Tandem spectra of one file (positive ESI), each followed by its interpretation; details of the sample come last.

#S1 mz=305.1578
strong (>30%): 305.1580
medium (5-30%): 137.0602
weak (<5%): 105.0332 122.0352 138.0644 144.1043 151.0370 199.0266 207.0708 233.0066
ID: [M+Na]+ of C12H26O7, probably Hexaethylene glycol, OCCOCCOCCOCCOCCOCCO. This ion alone may not settle the call. Retention time: 2.0 min.
Assigned peaks: 137.0602 = C8H9O2+; 305.1580 = precursor

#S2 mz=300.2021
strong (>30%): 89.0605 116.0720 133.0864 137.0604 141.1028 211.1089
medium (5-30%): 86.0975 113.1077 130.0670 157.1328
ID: Composition C12H30NO7+; not identified further. This scan alone may not settle the call. Retention time: 2.1 min.
Assigned peaks: 89.0605 = C4H9O2+; 133.0864 = C6H13O3+; 137.0604 = C8H9O2+

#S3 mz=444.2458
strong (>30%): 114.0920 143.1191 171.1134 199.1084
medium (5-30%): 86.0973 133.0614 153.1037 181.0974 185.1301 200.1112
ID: Ion C19H34N5O7+, likely [M+H]+ of C19H33N5O7; structure open. Retention time: 2.2 min.
Assigned peaks: 86.0973 = C5H12N+; 114.0920 = C6H12NO+; 133.0614 = C4H9N2O3+; 143.1191 = C7H15N2O+; 153.1037 = C8H13N2O+; 171.1134 = C8H15N2O2+; 181.0974 = C9H13N2O2+; 185.1301 = C9H17N2O2+; 199.1084 = C9H15N2O3+

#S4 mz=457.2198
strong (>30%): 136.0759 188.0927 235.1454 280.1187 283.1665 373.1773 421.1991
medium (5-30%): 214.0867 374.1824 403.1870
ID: Ion C21H33N2O9+, likely [M+H]+ of C21H32N2O9; structure open. Likely class: Carboxylic acids and derivatives. This scan alone may not settle the call. Retention time: 2.3 min.
Assigned peaks: 136.0759 = C8H10NO+; 188.0927 = C8H14NO4+; 214.0867 = C13H12NO2+; 235.1454 = C13H19N2O2+; 280.1187 = C14H18NO5+; 283.1665 = C14H23N2O4+; 373.1773 = C20H25N2O5+ loss of CH8O4; 403.1870 = C21H27N2O6+ loss of 3 H2O; 421.1991 = C21H29N2O7+ loss of 2 H2O

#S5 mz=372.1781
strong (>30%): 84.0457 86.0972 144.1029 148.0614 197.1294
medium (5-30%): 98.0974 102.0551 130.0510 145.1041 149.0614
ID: Ion C16H26N3O7+, likely [M+H]+ of C16H25N3O7; structure open. Retention time: 2.3 min.
Ranked candidates: Glu-Leu-Glu, CC(C)CC(NC(=O)C(N)CCC(=O)O)C(=O)NC(CCC(=O)O)C(=O)O as [M+H-H2O]+ (0.07); CC(C)CC(NC(=O)C1CCC(=O)N1)C(=O)NC(CCC(=O)O)C(=O)O as [M+H]+ (in silico) (0.07); other (0.86)
Assigned peaks: 84.0457 = C4H6NO+; 86.0972 = C5H12N+; 98.0974 = C6H12N+; 102.0551 = C4H8NO2+; 130.0510 = C5H8NO3+; 144.1029 = C7H14NO2+; 148.0614 = C5H10NO4+; 149.0614 = C9H9O2+; 197.1294 = C10H17N2O2+

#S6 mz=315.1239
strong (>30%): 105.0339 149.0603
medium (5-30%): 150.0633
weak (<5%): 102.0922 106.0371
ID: Tentatively Diethylene glycol dibenzoate, O=C(OCCOCCOC(=O)c1ccccc1)c1ccccc1 (C18H18O5, [M+H]+). Retention time: 2.3 min.
Ranked candidates for C18H18O5 [M+H]+: Diethylene glycol dibenzoate, O=C(OCCOCCOC(=O)c1ccccc1)c1ccccc1 (0.56); other (0.44)
Assigned peaks: 105.0339 = C7H5O+; 149.0603 = C9H9O2+

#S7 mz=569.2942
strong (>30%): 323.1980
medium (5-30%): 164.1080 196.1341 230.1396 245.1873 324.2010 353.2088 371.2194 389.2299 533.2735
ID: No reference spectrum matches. Tentative formulas, best first: C24H45N2O13+ (97% of fragment height). Mass differences fit C6H12O6 to 389.2299, C12H20O10 to 245.1873. Retention time: 2.4 min.

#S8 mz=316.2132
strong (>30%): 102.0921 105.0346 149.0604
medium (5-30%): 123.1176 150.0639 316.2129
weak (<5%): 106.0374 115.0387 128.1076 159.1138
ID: Ion C16H30NO5+, likely [M+H]+ of C16H29NO5; structure open. This scan alone may not settle the call. Retention time: 2.4 min.
Ranked candidates for C16H29NO5 [M+H]+: COC(=O)CCC(=O)OCCN1C(C)(C)CC(O)CC1(C)C (0.09); CC1(C)CC(OC(=O)CCCC(=O)O)CC(C)(C)N1CCO (in silico) (0.03); other (0.88)
Assigned peaks: 102.0921 = C5H12NO+; 105.0346 = C7H5O+; 123.1176 = C9H15+; 128.1076 = C7H14NO+; 149.0604 = C9H9O2+; 316.2129 = precursor

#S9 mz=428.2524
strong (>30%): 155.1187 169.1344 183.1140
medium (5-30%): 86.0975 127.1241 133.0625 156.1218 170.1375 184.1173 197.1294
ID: Ion C19H34N5O6+, likely [M+H]+ of C19H33N5O6; structure open. Likely class: Carboxylic acids and derivatives. Retention time: 2.4 min.
Assigned peaks: 86.0975 = C5H12N+; 127.1241 = C7H15N2+; 133.0625 = C4H9N2O3+; 155.1187 = C8H15N2O+; 169.1344 = C9H17N2O+; 183.1140 = C9H15N2O2+; 197.1294 = C10H17N2O2+

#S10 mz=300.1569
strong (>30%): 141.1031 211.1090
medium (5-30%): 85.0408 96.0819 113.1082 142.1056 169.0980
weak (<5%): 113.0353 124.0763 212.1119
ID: Ion C13H22N3O5+, likely [M+H]+ of C13H21N3O5; structure open. Retention time: 2.4 min.
Assigned peaks: 85.0408 = C3H5N2O+; 96.0819 = C6H10N+; 113.0353 = C4H5N2O2+; 113.1082 = C6H13N2+; 141.1031 = C7H13N2O+; 169.0980 = C8H13N2O2+; 211.1090 = C10H15N2O3+ loss of C3H7NO2

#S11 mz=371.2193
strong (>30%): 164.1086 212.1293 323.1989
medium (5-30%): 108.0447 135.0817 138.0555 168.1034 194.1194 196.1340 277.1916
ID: Tentative composition C18H31N2O6+. Retention time: 2.4 min.
Assigned peaks: 108.0447 = C6H6NO+; 135.0817 = C9H11O+; 138.0555 = C7H8NO2+; 164.1086 = C10H14NO+; 168.1034 = C9H14NO2+; 194.1194 = C11H16NO2+; 196.1340 = C11H18NO2+; 212.1293 = C11H18NO3+; 277.1916 = C16H25N2O2+ loss of C2H6O4; 323.1989 = C17H27N2O4+ loss of CH4O2

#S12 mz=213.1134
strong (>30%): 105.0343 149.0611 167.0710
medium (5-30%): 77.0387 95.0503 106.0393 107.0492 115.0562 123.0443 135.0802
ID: Ion C11H17O4+, likely [M+H]+ of C11H16O4; structure open. Retention time: 2.5 min.
Ranked candidates for C11H16O4 [M+H]+: 4-(3-hydroxypropyl)-2,6-dimethoxyphenol, COc1cc(CCCO)cc(OC)c1O (0.11); 2-[2-hydroxyethoxy(phenyl)methoxy]ethanol, OCCOC(OCCO)c1ccccc1 (0.04); other (0.85)
Assigned peaks: 77.0387 = C6H5+; 95.0503 = C6H7O+; 105.0343 = C7H5O+; 107.0492 = C7H7O+; 115.0562 = C9H7+ loss of C2H10O4; 123.0443 = C7H7O2+ loss of C4H10O2; 135.0802 = C9H11O+ loss of C2H6O3; 149.0611 = C9H9O2+ loss of C2H8O2; 167.0710 = C9H11O3+ loss of C2H6O

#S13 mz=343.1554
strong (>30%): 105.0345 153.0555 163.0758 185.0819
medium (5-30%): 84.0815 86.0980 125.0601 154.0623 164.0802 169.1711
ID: Ion C20H23O5+, likely [M+H]+ of C20H22O5; structure open. Retention time: 2.5 min.
Ranked candidates for C20H22O5 [M+H]+: Di(propylene glycol) dibenzoate, CC(COCC(C)OC(=O)c1ccccc1)OC(=O)c1ccccc1 (0.30); 2-(2-benzoyloxypropoxy)propyl benzoate, CC(COC(=O)c1ccccc1)OCC(C)OC(=O)c1ccccc1 (0.19); 3-(3-benzoyloxypropoxy)propyl benzoate, O=C(OCCCOCCCOC(=O)c1ccccc1)c1ccccc1 (0.10); 2-(1-benzoyloxypropan-2-yloxy)propyl benzoate, CC(COC(=O)c1ccccc1)OC(C)COC(=O)c1ccccc1 (0.06); other (0.35)
Assigned peaks: 105.0345 = C7H5O+; 125.0601 = C7H9O2+; 153.0555 = C8H9O3+; 163.0758 = C10H11O2+; 185.0819 = C9H13O4+

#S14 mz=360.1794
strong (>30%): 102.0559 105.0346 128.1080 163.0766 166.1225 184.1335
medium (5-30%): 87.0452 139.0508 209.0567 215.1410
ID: Tentative composition C20H26NO5+. This scan alone may not settle the call. Retention time: 2.5 min.
Ranked candidates for C20H22O5 [M+NH4]+: Di(propylene glycol) dibenzoate, CC(COCC(C)OC(=O)c1ccccc1)OC(=O)c1ccccc1 (0.28); 2-(2-benzoyloxypropoxy)propyl benzoate, CC(COC(=O)c1ccccc1)OCC(C)OC(=O)c1ccccc1 (0.04); 3-(3-benzoyloxypropoxy)propyl benzoate, O=C(OCCCOCCCOC(=O)c1ccccc1)c1ccccc1 (0.03); other (0.65)
Assigned peaks: 87.0452 = C4H7O2+; 102.0559 = C4H8NO2+; 105.0346 = C7H5O+; 128.1080 = C7H14NO+; 163.0766 = C10H11O2+; 166.1225 = C10H16NO+; 184.1335 = C10H18NO2+

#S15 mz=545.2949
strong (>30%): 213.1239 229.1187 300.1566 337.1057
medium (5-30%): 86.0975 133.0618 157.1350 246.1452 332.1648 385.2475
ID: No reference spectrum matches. No formula scored well. Low-mass fragments fit 86.0975 C5H12N+. Retention time: 2.5 min.

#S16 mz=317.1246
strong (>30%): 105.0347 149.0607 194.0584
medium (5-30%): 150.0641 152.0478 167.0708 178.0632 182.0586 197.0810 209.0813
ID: Tentatively Diethylene glycol dibenzoate, O=C(OCCOCCOC(=O)c1ccccc1)c1ccccc1 (C18H18O5, [M+H]+). The selected precursor is its M+2 isotope peak. Retention time: 2.5 min.

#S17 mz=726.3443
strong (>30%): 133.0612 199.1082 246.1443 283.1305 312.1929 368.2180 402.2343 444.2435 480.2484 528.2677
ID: Tentative composition C29H52N5O16+. Retention time: 2.6 min.
Assigned peaks: 133.0612 = C4H9N2O3+; 199.1082 = C9H15N2O3+; 246.1443 = C10H20N3O4+; 283.1305 = C13H19N2O5+

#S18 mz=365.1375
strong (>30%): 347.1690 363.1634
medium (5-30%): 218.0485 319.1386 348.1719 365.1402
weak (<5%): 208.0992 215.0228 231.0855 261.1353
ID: Composition C20H22NaO5+; not identified further. This ion alone may not settle the call. Much of the strong signal is not assigned to this ion. Retention time: 2.6 min.

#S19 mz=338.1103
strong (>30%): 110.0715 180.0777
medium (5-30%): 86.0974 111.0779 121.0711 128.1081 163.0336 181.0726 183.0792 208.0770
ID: Tentatively Diethylene glycol dibenzoate, O=C(OCCOCCOC(=O)c1ccccc1)c1ccccc1 (C18H18O5, [M+Na]+). The selected precursor is its M+1 isotope peak. Retention time: 2.6 min.

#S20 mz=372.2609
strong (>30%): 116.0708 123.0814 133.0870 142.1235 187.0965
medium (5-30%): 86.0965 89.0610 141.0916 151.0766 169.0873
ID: Tentative composition C16H38NO8+. Likely class: Organooxygen compounds. This scan alone may not settle the call. Retention time: 2.6 min.
Assigned peaks: 89.0610 = C4H9O2+; 123.0814 = C8H11O+; 133.0870 = C6H13O3+; 141.0916 = C8H13O2+; 151.0766 = C9H11O2+; 169.0873 = C9H13O3+; 187.0965 = C9H15O4+

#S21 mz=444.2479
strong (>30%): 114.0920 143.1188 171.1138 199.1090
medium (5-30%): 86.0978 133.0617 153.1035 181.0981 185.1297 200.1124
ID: Ion C19H34N5O7+, likely [M+H]+ of C19H33N5O7; structure open. Retention time: 2.7 min.
Assigned peaks: 86.0978 = C5H12N+; 114.0920 = C6H12NO+; 133.0617 = C4H9N2O3+; 143.1188 = C7H15N2O+; 153.1035 = C8H13N2O+; 171.1138 = C8H15N2O2+; 181.0981 = C9H13N2O2+; 185.1297 = C9H17N2O2+; 199.1090 = C9H15N2O3+

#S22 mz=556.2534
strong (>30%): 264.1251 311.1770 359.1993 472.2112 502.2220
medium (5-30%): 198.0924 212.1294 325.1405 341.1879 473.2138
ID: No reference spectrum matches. Tentative formulas, best first: C23H43NO12P+ (100% of fragment height). Mass differences fit 3 H2O to 502.2220. Retention time: 2.7 min.

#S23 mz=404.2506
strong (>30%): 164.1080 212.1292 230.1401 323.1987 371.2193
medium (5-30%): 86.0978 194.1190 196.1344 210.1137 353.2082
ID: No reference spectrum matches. No formula scored well. Low-mass fragments fit 86.0978 C5H12N+. Retention time: 2.7 min.

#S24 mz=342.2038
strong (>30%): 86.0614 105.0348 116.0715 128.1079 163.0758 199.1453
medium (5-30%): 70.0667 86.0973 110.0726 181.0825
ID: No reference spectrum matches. Tentative formulas, best first: C16H28N3O5+ (92% of fragment height). Low-mass fragments fit 116.0715 C5H10NO2+, 86.0973 C5H12N+, 86.0614 C4H8NO+, 70.0667 C4H8N+. Retention time: 2.7 min.

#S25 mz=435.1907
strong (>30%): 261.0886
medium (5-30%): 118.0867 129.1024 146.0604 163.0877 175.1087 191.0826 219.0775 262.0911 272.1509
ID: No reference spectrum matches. Tentative formulas, best first: C20H27N4O7+ (97% of fragment height). Low-mass fragments fit 118.0867 C5H12NO2+. Retention time: 2.7 min.

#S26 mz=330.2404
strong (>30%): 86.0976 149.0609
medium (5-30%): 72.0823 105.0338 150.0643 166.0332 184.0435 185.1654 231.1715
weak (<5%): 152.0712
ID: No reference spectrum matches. Tentative formulas, best first: C16H32N3O4+ (82% of fragment height). Low-mass fragments fit 86.0976 C5H12N+, 72.0823 C4H10N+. Retention time: 2.8 min.

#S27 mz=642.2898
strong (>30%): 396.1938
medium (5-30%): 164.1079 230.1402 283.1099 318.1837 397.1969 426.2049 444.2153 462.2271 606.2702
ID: Tentative composition C29H44N3O13+. Retention time: 2.8 min.
Assigned peaks: 164.1079 = C10H14NO+; 230.1402 = C11H20NO4+; 318.1837 = C17H24N3O3+; 462.2271 = C23H32N3O7+; 606.2702 = C29H40N3O11+ loss of 2 H2O

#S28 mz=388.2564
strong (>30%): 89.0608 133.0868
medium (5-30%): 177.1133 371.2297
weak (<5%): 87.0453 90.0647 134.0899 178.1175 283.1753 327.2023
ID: [M+NH4]+ of C16H34O9, probably Octaethylene glycol, OCCOCCOCCOCCOCCOCCOCCOCCO. Retention time: 2.8 min.
Ranked candidates for C16H34O9 [M+NH4]+: Octaethylene glycol, OCCOCCOCCOCCOCCOCCOCCOCCO (0.89); other (0.11)
Assigned peaks: 89.0608 = C4H9O2+; 133.0868 = C6H13O3+; 177.1133 = C8H17O4+; 371.2297 = C16H35O9+ loss of NH3

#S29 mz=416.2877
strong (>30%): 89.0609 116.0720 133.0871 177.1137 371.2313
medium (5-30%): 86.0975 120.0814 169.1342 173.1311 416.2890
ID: Tentative composition C18H42NO9+. Likely class: Organooxygen compounds. Retention time: 2.8 min.
Assigned peaks: 89.0609 = C4H9O2+; 133.0871 = C6H13O3+; 177.1137 = C8H17O4+; 371.2313 = C16H35O9+ loss of C2H7N; 416.2890 = precursor

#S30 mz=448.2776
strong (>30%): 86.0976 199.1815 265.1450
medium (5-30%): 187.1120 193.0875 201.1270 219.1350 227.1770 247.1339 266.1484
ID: Tentative composition C19H38N5O7+. This ion alone may not settle the call. Retention time: 2.9 min.
Assigned peaks: 86.0976 = C5H12N+; 187.1120 = C13H15O+; 193.0875 = C11H13O3+; 199.1815 = C11H23N2O+; 219.1350 = C9H19N2O4+; 227.1770 = C12H23N2O2+

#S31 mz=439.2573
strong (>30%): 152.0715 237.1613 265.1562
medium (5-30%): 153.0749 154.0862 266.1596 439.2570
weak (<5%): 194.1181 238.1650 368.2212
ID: Tentative composition C21H35N4O6+. This ion alone may not settle the call. Retention time: 2.9 min.
Assigned peaks: 152.0715 = C8H10NO2+; 154.0862 = C8H12NO2+; 237.1613 = C13H21N2O2+; 265.1562 = C14H21N2O3+; 439.2570 = precursor

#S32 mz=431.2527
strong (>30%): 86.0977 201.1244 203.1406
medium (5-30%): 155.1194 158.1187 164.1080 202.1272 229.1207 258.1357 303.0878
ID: Ion C19H35N4O7+, likely [M+H]+ of C19H34N4O7; structure open. This scan alone may not settle the call. Retention time: 2.9 min.
Assigned peaks: 86.0977 = C5H12N+; 155.1194 = C8H15N2O+; 158.1187 = C8H16NO2+; 164.1080 = C10H14NO+; 201.1244 = C9H17N2O3+; 203.1406 = C9H19N2O3+; 229.1207 = C10H17N2O4+; 258.1357 = C12H20NO5+

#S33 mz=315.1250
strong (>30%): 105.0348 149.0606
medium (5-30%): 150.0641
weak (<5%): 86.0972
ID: Tentatively Diethylene glycol dibenzoate, O=C(OCCOCCOC(=O)c1ccccc1)c1ccccc1 (C18H18O5, [M+H]+). Retention time: 3.0 min.
Ranked candidates for C18H18O5 [M+H]+: Diethylene glycol dibenzoate, O=C(OCCOCCOC(=O)c1ccccc1)c1ccccc1 (0.56); other (0.44)
Assigned peaks: 105.0348 = C7H5O+; 149.0606 = C9H9O2+

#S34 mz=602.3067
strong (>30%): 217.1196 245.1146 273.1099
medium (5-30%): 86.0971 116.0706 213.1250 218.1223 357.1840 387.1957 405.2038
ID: Ion C26H44N5O11+, likely [M+H]+ of C26H43N5O11; structure open. This scan alone may not settle the call. Retention time: 3.0 min.
Assigned peaks: 86.0971 = C5H12N+; 116.0706 = C5H10NO2+; 213.1250 = C10H17N2O3+; 217.1196 = C9H17N2O4+; 245.1146 = C10H17N2O5+; 273.1099 = C11H17N2O6+; 387.1957 = C14H31N2O10+

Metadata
Sample origin: Homo sapiens
Instrument: maXis
Preparation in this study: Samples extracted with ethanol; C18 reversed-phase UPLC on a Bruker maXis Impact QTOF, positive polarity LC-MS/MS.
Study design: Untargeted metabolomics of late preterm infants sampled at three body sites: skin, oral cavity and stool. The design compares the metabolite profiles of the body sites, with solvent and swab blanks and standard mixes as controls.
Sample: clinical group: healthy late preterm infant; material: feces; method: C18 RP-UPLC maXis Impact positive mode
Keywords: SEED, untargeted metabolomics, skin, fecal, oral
